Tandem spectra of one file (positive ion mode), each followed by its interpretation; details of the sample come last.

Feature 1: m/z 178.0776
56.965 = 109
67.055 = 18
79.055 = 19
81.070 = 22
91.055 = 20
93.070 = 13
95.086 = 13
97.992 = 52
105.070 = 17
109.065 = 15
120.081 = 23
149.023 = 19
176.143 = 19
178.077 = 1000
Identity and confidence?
No confident match or formula. tR 47 s.

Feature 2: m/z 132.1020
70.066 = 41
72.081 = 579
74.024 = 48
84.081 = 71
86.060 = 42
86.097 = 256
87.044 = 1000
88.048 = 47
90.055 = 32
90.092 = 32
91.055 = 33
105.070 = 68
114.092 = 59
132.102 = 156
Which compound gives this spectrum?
Losses from the precursor: C2H7N to 87.044, CH2O2 to 86.097, C2H4O2 to 72.081. Likely formula C6H13NO2 ([M+H]+, ion C6H14NO2+). tR 46 s.

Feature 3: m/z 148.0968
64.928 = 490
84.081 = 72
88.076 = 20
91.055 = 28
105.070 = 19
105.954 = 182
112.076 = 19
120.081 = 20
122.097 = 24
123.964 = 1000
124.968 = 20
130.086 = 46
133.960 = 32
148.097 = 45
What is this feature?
Composition C6H14NO3+; not identified further. Some main peaks are unassigned, so the spectrum may be mixed. tR 52 s.

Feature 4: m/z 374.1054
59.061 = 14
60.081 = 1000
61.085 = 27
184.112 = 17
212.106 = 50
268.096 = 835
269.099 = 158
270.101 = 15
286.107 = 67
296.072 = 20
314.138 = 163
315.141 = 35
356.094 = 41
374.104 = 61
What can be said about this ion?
Composition C13H21NNaO10+; not identified further. This ion alone may not settle the call. tR 51 s.

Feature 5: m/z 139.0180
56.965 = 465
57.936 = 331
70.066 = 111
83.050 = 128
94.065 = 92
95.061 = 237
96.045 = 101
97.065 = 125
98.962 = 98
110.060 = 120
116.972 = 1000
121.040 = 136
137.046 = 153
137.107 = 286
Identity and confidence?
Reads as inorganic or metal-containing ion. This scan alone may not settle the call. tR 54 s.

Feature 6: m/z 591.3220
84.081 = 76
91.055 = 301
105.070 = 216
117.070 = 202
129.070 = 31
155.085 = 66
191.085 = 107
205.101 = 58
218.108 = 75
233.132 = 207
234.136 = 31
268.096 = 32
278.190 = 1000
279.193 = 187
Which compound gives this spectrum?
Fragment formulas: 278.190 C20H24N+, 233.132 C18H17+, 105.070 C8H9+, 91.055 C7H7+. Best ion formula, uncertain: C38H43N2O4+. tR 55 s.

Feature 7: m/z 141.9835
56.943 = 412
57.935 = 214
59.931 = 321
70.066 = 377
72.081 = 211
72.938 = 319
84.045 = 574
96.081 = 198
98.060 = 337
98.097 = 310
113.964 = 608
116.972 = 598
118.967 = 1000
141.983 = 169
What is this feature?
Reads as inorganic or metal-containing ion. This scan alone may not settle the call. tR 56 s.

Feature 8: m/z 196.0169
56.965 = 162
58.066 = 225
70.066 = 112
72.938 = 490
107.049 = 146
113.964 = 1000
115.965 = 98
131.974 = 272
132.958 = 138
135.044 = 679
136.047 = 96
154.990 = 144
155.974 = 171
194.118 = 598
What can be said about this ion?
Likely iron adduct ion: FeC6H10N3O+. tR 56 s.

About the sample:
Instrument: Q Exactive Plus
This injection: run type: standard; method: C8 reverse phase, positive mode ddMS2, Q Exactive Plus
Data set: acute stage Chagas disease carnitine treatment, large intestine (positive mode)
